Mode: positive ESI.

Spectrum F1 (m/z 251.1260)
# very strong (over 70%)
133.0638 [C9H9O+]
# strong (30 to 70%)
251.1270 [C14H19O4+ (precursor)]
# medium (10 to 30%)
105.0695 [C8H9+]
# weak (up to 10%)
149.0227 [C8H5O3+]
ID: Ion C14H19O4+, likely [M+H]+ of C14H18O4; structure open. Confidence 0.81. Retention 58 s.

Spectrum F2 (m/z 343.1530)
# very strong (over 70%)
163.0741 [C10H11O2+]
# medium (10 to 30%)
105.0329 [C7H5O+]
# weak (up to 10%)
302.1439; 343.1570 [C20H23O5+ (precursor)]
ID: [M+H]+ of C20H22O5; best candidate, uncertain: Di(propylene glycol) dibenzoate, CC(COCC(C)OC(=O)c1ccccc1)OC(=O)c1ccccc1. Class: Benzene and substituted derivatives. Confidence 0.69. Retention 56 s.
Ranked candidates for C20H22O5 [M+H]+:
  Di(propylene glycol) dibenzoate, CC(COCC(C)OC(=O)c1ccccc1)OC(=O)c1ccccc1 (0.69)
  2-(2-benzoyloxypropoxy)propyl benzoate, CC(COC(=O)c1ccccc1)OCC(C)OC(=O)c1ccccc1 (0.09)
  3-(3-benzoyloxypropoxy)propyl benzoate, O=C(OCCCOCCCOC(=O)c1ccccc1)c1ccccc1 (0.08)
  2-(1-benzoyloxypropan-2-yloxy)propyl benzoate, CC(COC(=O)c1ccccc1)OC(C)COC(=O)c1ccccc1 (0.08)
  something else (0.06)

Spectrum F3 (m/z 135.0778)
# very strong (over 70%)
91.0544 [C7H7+ (loss of C2H4O)]
# strong (30 to 70%)
107.0857 [C8H11+ (loss of CO)]; 135.0786 [C9H11O+ (precursor)]
# medium (10 to 30%)
65.0399; 105.0704 [C8H9+ (loss of CH2O)]
# weak (up to 10%)
73.0646; 77.0379 [C6H5+ (loss of C3H6O)]; 79.0547 [C6H7+ (loss of C3H4O)]
ID: Ion C9H11O+, likely [M+H]+ of C9H10O; structure open. Confidence 0.86. Retention 43 s.
Ranked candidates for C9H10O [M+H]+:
  Phenylacetone, CC(=O)Cc1ccccc1 (0.21)
  2,4-Dimethylbenzaldehyde, Cc1ccc(C=O)c(C)c1 (0.12)
  3,4-Dimethylbenzaldehyde, Cc1ccc(C=O)cc1C (0.03)
  something else (0.64)

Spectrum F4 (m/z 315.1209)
# very strong (over 70%)
149.0588 [C9H9O2+ (piece *CCOC(=O)c1ccccc1)]
# medium (10 to 30%)
105.0326 [C7H5O+ benzoyl]
ID: Likely Diethylene glycol dibenzoate, O=C(OCCOCCOC(=O)c1ccccc1)c1ccccc1 (C18H18O5, [M+H]+). Confidence 0.89. Retention 43 s.
Ranked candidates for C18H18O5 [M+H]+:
  Diethylene glycol dibenzoate, O=C(OCCOCCOC(=O)c1ccccc1)c1ccccc1 (0.89)
  something else (0.11)

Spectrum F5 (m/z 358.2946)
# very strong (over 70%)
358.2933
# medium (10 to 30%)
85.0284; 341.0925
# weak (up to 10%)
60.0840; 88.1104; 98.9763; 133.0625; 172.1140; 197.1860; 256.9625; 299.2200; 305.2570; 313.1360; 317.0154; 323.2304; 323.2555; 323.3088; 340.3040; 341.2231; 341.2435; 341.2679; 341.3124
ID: Ion formula C20H40NO4+; adduct and structure open. Retention 48 s.

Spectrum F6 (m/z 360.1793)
# very strong (over 70%)
163.0748 [C10H11O2+]
# medium (10 to 30%)
105.0335 [C7H5O+]; 343.1540 [C20H23O5+ (loss of NH3)]
# weak (up to 10%)
360.1819 [C20H26NO5+ (precursor)]
ID: Tentatively Di(propylene glycol) dibenzoate, CC(COCC(C)OC(=O)c1ccccc1)OC(=O)c1ccccc1 or a related isomer (C20H22O5, [M+NH4]+). Confidence 0.58. Retention 59 s.
Ranked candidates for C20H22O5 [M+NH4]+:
  Di(propylene glycol) dibenzoate, CC(COCC(C)OC(=O)c1ccccc1)OC(=O)c1ccccc1 (0.40)
  3-(3-benzoyloxypropoxy)propyl benzoate, O=C(OCCCOCCCOC(=O)c1ccccc1)c1ccccc1 (0.08)
  2-(2-benzoyloxypropoxy)propyl benzoate, CC(COC(=O)c1ccccc1)OCC(C)OC(=O)c1ccccc1 (0.04)
  2-(1-benzoyloxypropan-2-yloxy)propyl benzoate, CC(COC(=O)c1ccccc1)OC(C)COC(=O)c1ccccc1 (0.03)
  something else (0.45)

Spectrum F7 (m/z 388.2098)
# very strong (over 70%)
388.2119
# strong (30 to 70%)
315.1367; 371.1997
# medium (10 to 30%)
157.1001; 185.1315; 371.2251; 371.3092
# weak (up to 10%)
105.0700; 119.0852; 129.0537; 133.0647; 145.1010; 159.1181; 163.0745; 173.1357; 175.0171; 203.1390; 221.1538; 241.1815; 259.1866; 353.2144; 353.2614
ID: Neutral losses: C8H13NO5 to 185.1315. Small ions: 157.1001 C12H13+, 145.1010 C11H13+, 119.0852 C9H11+, 105.0700 C8H9+. No confident formula. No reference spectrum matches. Retention 59 s.

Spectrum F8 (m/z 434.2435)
# very strong (over 70%)
417.2170 [C26H29N2O3+ (loss of NH3)]
# strong (30 to 70%)
119.0851 [C9H11+]; 120.0883; 434.2438 [C26H32N3O3+ (precursor)]
# medium (10 to 30%)
135.0798 [C9H11O+]; 136.0830; 283.1436 [C17H19N2O2+]
# weak (up to 10%)
121.0915; 137.0855; 282.1412; 416.2156
ID: Best ion formula, uncertain: C26H32N3O3+. A better scan would help confirm this. Confidence 0.68. Retention 44 s.

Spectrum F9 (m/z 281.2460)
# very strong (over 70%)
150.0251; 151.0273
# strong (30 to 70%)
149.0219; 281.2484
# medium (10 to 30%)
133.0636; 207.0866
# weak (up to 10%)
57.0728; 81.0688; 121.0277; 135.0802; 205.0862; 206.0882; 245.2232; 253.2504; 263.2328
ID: Best ion formula, uncertain: C18H33O2+. Possibly formed in the source. Much of the strong signal is not assigned to this ion. Retention 61 s.

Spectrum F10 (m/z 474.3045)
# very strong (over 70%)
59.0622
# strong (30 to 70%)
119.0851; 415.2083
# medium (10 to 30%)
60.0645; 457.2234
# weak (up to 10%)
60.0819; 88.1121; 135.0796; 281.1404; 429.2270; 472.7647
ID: Small ions: 119.0851 C9H11+, 88.1121 C5H14N+. No confident formula. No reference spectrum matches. Retention 46 s.

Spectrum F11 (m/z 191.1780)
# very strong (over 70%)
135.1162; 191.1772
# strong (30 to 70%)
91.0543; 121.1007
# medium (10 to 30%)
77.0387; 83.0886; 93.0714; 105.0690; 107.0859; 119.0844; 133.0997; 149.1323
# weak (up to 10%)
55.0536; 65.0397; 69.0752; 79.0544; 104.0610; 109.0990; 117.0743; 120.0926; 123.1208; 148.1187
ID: Neutral losses: C4H8 to 135.1162. Candidate ion formulas, none certain: C14H23+, score 0.55. Under C14H23+: assigned ions: 149.1323 C11H17+, 135.1162 C10H15+, 133.0997 C10H13+, 121.1007 C9H13+, 119.0844 C9H11+, 107.0859 C8H11+, 105.0690 C8H9+, 91.0543 C7H7+, 79.0544 C6H7+, 77.0387 C6H5+, 55.0536 C4H7+. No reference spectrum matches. Retention 51 s.

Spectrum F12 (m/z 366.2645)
# very strong (over 70%)
88.1126 [C5H14N+]
# strong (30 to 70%)
366.2630 [C21H36NO4+ (precursor)]
# weak (up to 10%)
279.0870
ID: Best ion formula, uncertain: C21H36NO4+. Confidence 0.85. Retention 59 s.

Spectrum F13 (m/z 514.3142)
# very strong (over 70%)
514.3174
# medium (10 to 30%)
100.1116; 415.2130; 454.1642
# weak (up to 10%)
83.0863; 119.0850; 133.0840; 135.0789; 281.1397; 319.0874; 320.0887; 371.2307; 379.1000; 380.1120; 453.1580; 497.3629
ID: Small ions: 119.0850 C9H11+, 100.1116 C6H14N+, 83.0863 C6H11+. No confident formula. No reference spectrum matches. Retention 46 s.

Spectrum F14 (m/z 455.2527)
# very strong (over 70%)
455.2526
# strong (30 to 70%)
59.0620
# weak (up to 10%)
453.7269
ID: Best ion formula, uncertain: C26H35N2O5+. This ion alone may not settle the call. Retention 54 s.

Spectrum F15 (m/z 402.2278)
# very strong (over 70%)
133.0644 [C9H9O+]; 251.1275 [C14H19O4+]
# medium (10 to 30%)
385.2021 [C23H29O5+ (loss of NH3)]; 402.2260 [C23H32NO5+ (precursor)]
# weak (up to 10%)
235.1310 [C14H19O3+]
ID: Best ion formula, uncertain: C23H32NO5+. Confidence 0.67. Retention 56 s.

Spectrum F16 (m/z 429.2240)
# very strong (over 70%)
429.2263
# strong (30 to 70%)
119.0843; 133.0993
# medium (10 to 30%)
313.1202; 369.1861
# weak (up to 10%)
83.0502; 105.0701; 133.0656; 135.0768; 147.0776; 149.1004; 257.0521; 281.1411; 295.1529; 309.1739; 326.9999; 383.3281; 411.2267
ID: Best ion formula, uncertain: C25H33O6+. A better scan would help confirm this. Retention 46 s.

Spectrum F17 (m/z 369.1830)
# very strong (over 70%)
313.1183 [C17H17N2O4+ (loss of C4H8)]; 369.1793 [C21H25N2O4+ (precursor)]
# medium (10 to 30%)
257.0562 [C13H9N2O4+]
# weak (up to 10%)
83.0489 [C5H7O+]; 175.0130; 227.0448 [C12H7N2O3+]
ID: Best ion formula, uncertain: C21H25N2O4+. Confidence 0.73. Retention 48 s.

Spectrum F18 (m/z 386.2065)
# very strong (over 70%)
313.1195 [C15H22O5P+ (loss of C4H11N)]; 369.1821 [C19H30O5P+ (loss of NH3)]
# medium (10 to 30%)
386.2077 [C19H33NO5P+ (precursor)]
# weak (up to 10%)
83.0493 [C5H7O+]; 175.0135; 257.0563 [C11H14O5P+]
ID: Best ion formula, uncertain: C19H33NO5P+. Confidence 0.57. Retention 48 s.

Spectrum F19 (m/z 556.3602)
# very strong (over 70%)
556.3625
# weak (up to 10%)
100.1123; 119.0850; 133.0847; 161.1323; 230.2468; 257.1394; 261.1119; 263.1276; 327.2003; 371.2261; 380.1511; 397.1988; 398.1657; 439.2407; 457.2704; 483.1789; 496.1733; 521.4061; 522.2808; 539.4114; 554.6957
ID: Small ions: 161.1323 C12H17+, 119.0850 C9H11+, 100.1123 C6H14N+. No confident formula. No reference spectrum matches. Retention 60 s.

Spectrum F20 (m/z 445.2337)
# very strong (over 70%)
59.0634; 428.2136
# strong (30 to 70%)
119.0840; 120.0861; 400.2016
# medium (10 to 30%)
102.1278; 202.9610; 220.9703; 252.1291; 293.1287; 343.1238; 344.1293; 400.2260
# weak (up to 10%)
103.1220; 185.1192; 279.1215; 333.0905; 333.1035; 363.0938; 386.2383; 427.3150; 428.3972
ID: Small ions: 103.1220 C5H15N2+, 102.1278 C6H16N+. No confident formula. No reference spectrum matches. Retention 57 s.

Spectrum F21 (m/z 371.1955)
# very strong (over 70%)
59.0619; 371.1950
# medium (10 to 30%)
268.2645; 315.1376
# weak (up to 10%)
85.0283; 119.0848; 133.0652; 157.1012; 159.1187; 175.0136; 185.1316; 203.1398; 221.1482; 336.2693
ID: Small ions: 157.1012 C12H13+, 119.0848 C9H11+, 85.0283 C4H5O2+. No confident formula. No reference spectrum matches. Retention 62 s.

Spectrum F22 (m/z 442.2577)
# very strong (over 70%)
442.2598 [C26H36NO5+ (precursor)]
# strong (30 to 70%)
397.1977 [C24H29O5+ (loss of C2H7N)]
# medium (10 to 30%)
119.0849 [C9H11+]; 263.1266 [C15H19O4+]
# weak (up to 10%)
133.0633 [C9H9O+]; 135.0798 [C9H11O+]; 199.1094; 217.1195; 247.1331 [C15H19O3+]
ID: Best ion formula, uncertain: C26H36NO5+. Confidence 0.56. Retention 57 s.

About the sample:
Sample origin: Mus musculus
This injection: treatment: high-fat diet, diet reversed to control; strain: C57BL/6; material: sciatic nerve; time: 24 weeks of age
Study: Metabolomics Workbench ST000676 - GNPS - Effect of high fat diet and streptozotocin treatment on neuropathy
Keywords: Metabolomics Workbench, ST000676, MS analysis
